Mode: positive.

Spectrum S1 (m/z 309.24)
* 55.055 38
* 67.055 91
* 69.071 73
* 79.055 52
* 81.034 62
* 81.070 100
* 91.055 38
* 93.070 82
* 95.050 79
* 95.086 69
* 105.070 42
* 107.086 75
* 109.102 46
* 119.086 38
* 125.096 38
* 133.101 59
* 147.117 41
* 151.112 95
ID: By mass alone: 109.102 C8H13+, 107.086 C8H11+, 105.070 C8H9+, 95.086 C7H11+, 95.050 C6H7O+, 93.070 C7H9+, 91.055 C7H7+, 81.070 C6H9+, 81.034 C5H5O+, 79.055 C6H7+, 69.071 C5H9+, 67.055 C5H7+, 55.055 C4H7+. Commonly read as 91.055 (benzyl or tropylium), though other structures fit. No formula scored well. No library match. RT 6.9 min.

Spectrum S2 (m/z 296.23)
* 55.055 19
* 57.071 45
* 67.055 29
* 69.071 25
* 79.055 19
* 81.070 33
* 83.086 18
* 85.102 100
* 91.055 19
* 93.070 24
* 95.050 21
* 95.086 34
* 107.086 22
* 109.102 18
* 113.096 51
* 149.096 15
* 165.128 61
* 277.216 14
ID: The ion is C18H31O3+. The selected precursor is its M+1 isotope peak. RT 7.0 min.

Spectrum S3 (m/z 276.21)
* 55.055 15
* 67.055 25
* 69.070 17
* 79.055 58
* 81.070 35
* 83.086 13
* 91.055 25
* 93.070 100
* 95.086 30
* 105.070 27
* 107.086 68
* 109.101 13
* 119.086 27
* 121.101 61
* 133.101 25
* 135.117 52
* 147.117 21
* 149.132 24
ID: By mass alone: 83.086 C6H11+, 69.070 C5H9+, 67.055 C5H7+, 55.055 C4H7+. No formula scored well. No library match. RT 6.8 min.

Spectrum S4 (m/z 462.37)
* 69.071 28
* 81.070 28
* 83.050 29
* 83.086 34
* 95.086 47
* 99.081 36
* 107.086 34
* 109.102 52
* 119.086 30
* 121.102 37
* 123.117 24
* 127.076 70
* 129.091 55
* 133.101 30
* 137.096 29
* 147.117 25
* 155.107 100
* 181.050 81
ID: By mass alone: 155.107 C9H15O2+, 137.096 C9H13O+, 129.091 C7H13O2+, 127.076 C7H11O2+, 123.117 C9H15+, 119.086 C9H11+, 109.102 C8H13+, 107.086 C8H11+, 99.081 C6H11O+, 95.086 C7H11+, 83.086 C6H11+, 83.050 C5H7O+, 81.070 C6H9+, 69.071 C5H9+. No formula scored well. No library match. RT 7.0 min.

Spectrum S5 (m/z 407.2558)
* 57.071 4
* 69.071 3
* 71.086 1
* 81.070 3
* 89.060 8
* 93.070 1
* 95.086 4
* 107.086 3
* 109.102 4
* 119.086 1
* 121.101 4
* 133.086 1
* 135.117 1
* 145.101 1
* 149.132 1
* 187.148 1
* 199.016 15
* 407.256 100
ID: By mass alone: 149.132 C11H17+, 145.101 C11H13+, 119.086 C9H11+, 109.102 C8H13+, 107.086 C8H11+, 95.086 C7H11+, 93.070 C7H9+, 89.060 C4H9O2+, 81.070 C6H9+, 71.086 C5H11+, 69.071 C5H9+, 57.071 C4H9+. Commonly read as 89.060 (polyethylene glycol unit), though other structures fit. No formula scored well. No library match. RT 6.8 min.

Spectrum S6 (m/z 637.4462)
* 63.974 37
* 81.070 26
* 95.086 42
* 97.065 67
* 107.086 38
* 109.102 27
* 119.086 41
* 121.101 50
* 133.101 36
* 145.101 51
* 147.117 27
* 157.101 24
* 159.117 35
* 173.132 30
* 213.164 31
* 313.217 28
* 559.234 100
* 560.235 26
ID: By mass alone: 173.132 C13H17+, 159.117 C12H15+, 157.101 C12H13+, 145.101 C11H13+, 119.086 C9H11+, 109.102 C8H13+, 107.086 C8H11+, 97.065 C6H9O+, 95.086 C7H11+, 81.070 C6H9+. No formula scored well. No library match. RT 7.1 min.

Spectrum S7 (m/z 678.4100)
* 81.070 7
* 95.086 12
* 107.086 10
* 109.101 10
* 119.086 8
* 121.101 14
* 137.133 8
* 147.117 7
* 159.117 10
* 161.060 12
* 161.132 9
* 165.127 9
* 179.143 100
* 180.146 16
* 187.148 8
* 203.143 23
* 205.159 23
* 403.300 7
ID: By mass alone: 165.127 C11H17O+, 161.132 C12H17+, 159.117 C12H15+, 137.133 C10H17+, 119.086 C9H11+, 109.101 C8H13+, 107.086 C8H11+, 95.086 C7H11+, 81.070 C6H9+. No formula scored well. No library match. RT 6.6 min.

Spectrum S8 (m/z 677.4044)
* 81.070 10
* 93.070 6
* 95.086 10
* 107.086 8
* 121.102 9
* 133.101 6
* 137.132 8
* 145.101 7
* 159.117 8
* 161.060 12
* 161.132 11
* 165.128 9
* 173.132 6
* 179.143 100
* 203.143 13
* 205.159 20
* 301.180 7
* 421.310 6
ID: By mass alone: 173.132 C13H17+, 165.128 C11H17O+, 161.132 C12H17+, 159.117 C12H15+, 145.101 C11H13+, 137.132 C10H17+, 107.086 C8H11+, 95.086 C7H11+, 93.070 C7H9+, 81.070 C6H9+. No formula scored well. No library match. RT 6.7 min.

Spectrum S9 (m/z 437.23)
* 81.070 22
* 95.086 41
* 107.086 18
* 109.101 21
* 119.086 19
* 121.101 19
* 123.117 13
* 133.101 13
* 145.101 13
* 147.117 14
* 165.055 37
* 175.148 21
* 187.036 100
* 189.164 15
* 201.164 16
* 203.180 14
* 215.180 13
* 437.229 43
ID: By mass alone: 145.101 C11H13+, 123.117 C9H15+, 119.086 C9H11+, 109.101 C8H13+, 107.086 C8H11+, 95.086 C7H11+, 81.070 C6H9+. No formula scored well. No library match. RT 6.7 min.

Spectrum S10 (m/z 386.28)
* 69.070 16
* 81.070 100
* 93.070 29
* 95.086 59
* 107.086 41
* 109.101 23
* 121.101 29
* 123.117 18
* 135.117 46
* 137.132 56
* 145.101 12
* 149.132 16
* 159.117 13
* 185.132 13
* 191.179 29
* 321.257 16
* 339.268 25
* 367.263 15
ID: By mass alone: 159.117 C12H15+, 149.132 C11H17+, 145.101 C11H13+, 137.132 C10H17+, 123.117 C9H15+, 109.101 C8H13+, 107.086 C8H11+, 95.086 C7H11+, 93.070 C7H9+, 81.070 C6H9+, 69.070 C5H9+. No formula scored well. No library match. RT 6.8 min.

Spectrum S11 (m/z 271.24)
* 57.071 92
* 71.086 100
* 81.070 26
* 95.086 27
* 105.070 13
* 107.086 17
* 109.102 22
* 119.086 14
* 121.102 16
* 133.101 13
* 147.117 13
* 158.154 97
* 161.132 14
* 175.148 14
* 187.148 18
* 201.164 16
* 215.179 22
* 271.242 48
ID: By mass alone: 161.132 C12H17+, 158.154 C9H20NO+, 109.102 C8H13+, 107.086 C8H11+, 95.086 C7H11+, 81.070 C6H9+, 71.086 C5H11+. No formula scored well. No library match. RT 7.3 min.

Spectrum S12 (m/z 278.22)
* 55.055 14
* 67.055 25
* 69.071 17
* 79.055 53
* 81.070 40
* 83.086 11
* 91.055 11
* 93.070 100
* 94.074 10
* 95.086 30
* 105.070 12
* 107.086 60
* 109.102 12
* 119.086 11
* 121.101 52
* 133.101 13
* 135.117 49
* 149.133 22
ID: The ion is C18H29O2+. The selected precursor is its M+1 isotope peak. RT 6.8 min.

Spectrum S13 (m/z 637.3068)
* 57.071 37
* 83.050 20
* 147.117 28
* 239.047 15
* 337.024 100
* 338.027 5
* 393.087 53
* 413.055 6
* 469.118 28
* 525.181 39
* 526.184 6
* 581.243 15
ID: By mass alone: 83.050 C5H7O+. No formula scored well. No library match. RT 7.2 min.

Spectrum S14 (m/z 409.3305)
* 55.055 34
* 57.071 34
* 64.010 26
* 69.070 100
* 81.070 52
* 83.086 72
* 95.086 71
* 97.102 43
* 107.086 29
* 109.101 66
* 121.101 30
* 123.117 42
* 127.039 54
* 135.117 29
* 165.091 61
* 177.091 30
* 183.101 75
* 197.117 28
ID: By mass alone: 127.039 C6H7O3+, 123.117 C9H15+, 109.101 C8H13+, 107.086 C8H11+, 97.102 C7H13+, 95.086 C7H11+, 83.086 C6H11+, 81.070 C6H9+, 69.070 C5H9+, 57.071 C4H9+, 55.055 C4H7+. No formula scored well. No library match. RT 7.2 min.

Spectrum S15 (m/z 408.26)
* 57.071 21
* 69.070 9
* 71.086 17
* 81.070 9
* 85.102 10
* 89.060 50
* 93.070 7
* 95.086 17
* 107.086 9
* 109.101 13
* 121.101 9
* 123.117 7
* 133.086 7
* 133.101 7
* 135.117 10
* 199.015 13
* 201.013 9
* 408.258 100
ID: By mass alone: 123.117 C9H15+, 109.101 C8H13+, 107.086 C8H11+, 95.086 C7H11+, 93.070 C7H9+, 89.060 C4H9O2+, 85.102 C6H13+, 81.070 C6H9+, 71.086 C5H11+, 69.070 C5H9+. Commonly read as 89.060 (polyethylene glycol unit), though other structures fit. No formula scored well. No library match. RT 6.8 min.

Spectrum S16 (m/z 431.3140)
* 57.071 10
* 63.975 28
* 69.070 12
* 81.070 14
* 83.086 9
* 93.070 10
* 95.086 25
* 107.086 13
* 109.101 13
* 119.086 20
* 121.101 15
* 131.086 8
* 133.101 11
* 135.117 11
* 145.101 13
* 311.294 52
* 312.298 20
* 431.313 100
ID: By mass alone: 145.101 C11H13+, 131.086 C10H11+, 119.086 C9H11+, 109.101 C8H13+, 107.086 C8H11+, 95.086 C7H11+, 93.070 C7H9+, 83.086 C6H11+, 81.070 C6H9+, 69.070 C5H9+, 57.071 C4H9+. No formula scored well. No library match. RT 7.2 min.

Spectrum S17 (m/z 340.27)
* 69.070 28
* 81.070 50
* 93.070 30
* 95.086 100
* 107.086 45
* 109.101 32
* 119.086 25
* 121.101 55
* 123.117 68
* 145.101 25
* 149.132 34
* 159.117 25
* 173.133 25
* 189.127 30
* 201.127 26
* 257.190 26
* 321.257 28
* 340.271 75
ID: By mass alone: 123.117 C9H15+, 119.086 C9H11+, 109.101 C8H13+, 107.086 C8H11+, 95.086 C7H11+, 93.070 C7H9+, 81.070 C6H9+, 69.070 C5H9+. No formula scored well. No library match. RT 6.8 min.

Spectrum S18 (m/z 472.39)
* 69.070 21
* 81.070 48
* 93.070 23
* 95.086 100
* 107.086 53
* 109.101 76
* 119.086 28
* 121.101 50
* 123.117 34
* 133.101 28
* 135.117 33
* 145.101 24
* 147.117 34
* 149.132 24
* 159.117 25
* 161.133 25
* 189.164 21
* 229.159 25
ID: By mass alone: 161.133 C12H17+, 159.117 C12H15+, 149.132 C11H17+, 145.101 C11H13+, 123.117 C9H15+, 119.086 C9H11+, 109.101 C8H13+, 107.086 C8H11+, 95.086 C7H11+, 93.070 C7H9+, 81.070 C6H9+, 69.070 C5H9+. No formula scored well. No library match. RT 7.1 min.

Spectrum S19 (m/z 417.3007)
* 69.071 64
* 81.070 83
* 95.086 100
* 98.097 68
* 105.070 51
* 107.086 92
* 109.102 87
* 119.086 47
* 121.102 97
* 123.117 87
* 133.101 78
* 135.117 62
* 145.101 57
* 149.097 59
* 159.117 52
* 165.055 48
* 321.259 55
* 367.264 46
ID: By mass alone: 159.117 C12H15+, 149.097 C10H13O+, 145.101 C11H13+, 123.117 C9H15+, 119.086 C9H11+, 109.102 C8H13+, 107.086 C8H11+, 105.070 C8H9+, 98.097 C6H12N+, 95.086 C7H11+, 81.070 C6H9+. No formula scored well. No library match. RT 7.2 min.

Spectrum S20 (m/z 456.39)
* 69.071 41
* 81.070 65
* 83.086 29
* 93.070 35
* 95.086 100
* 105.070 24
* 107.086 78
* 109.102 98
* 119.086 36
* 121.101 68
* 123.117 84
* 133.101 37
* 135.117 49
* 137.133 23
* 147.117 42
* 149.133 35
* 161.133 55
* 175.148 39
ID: Tentative composition C31H51O2+. The selected precursor is its M+1 isotope peak. RT 7.2 min.

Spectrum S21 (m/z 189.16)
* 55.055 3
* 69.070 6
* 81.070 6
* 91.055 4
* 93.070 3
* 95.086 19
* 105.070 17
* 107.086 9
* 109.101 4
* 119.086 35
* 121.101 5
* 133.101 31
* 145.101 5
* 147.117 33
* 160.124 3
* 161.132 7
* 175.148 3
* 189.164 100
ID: The ion at 95.086 would be the monomer if this is a proton-bound dimer. By mass alone: 109.101 C8H13+, 95.086 C7H11+, 81.070 C6H9+, 69.070 C5H9+, 55.055 C4H7+. No formula scored well. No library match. RT 7.2 min.

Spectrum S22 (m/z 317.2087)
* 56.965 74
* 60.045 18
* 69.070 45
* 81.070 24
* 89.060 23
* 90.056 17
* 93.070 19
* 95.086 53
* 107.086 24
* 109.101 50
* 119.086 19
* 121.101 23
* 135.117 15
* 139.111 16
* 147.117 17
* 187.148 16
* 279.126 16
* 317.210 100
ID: By mass alone: 119.086 C9H11+, 109.101 C8H13+, 107.086 C8H11+, 95.086 C7H11+, 93.070 C7H9+, 90.056 C3H8NO2+, 89.060 C4H9O2+, 81.070 C6H9+, 69.070 C5H9+, 60.045 C2H6NO+. Commonly read as 89.060 (polyethylene glycol unit), though other structures fit. No formula scored well. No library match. RT 6.9 min.

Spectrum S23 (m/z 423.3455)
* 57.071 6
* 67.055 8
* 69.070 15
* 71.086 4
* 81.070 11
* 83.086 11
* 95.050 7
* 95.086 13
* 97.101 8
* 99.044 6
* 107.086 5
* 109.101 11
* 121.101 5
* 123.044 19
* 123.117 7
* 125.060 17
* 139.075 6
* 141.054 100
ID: By mass alone: 125.060 C7H9O2+, 123.117 C9H15+, 123.044 C7H7O2+, 109.101 C8H13+, 107.086 C8H11+, 99.044 C5H7O2+, 97.101 C7H13+, 95.086 C7H11+, 95.050 C6H7O+, 83.086 C6H11+, 81.070 C6H9+, 69.070 C5H9+, 67.055 C5H7+, 57.071 C4H9+. No formula scored well. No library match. RT 7.2 min.

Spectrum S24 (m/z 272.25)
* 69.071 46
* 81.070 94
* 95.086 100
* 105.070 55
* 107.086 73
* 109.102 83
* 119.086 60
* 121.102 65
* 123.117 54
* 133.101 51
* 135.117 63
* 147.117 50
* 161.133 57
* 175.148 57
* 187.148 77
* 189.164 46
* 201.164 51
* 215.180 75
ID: By mass alone: 69.071 C5H9+. No formula scored well. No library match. RT 7.2 min.

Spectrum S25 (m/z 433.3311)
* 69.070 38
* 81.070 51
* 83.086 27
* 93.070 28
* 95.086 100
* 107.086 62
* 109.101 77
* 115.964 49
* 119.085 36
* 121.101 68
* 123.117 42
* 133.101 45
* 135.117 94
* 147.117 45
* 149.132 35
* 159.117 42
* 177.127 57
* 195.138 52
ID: By mass alone: 159.117 C12H15+, 149.132 C11H17+, 123.117 C9H15+, 119.085 C9H11+, 109.101 C8H13+, 107.086 C8H11+, 95.086 C7H11+, 93.070 C7H9+, 83.086 C6H11+, 81.070 C6H9+, 69.070 C5H9+. No formula scored well. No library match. RT 6.7 min.

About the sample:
Species: Euphorbiaceae
Acquired on: Q-Exactive Plus
Preparation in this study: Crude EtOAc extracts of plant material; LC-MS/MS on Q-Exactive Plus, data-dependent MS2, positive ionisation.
Setting: New Caledonia
Method: Q-Exactive Plus, ddMS2, positive mode
Extract: ethyl acetate
Material: plant crude extract
Title: New Caledonian Euphorbiaceae part2
Accession: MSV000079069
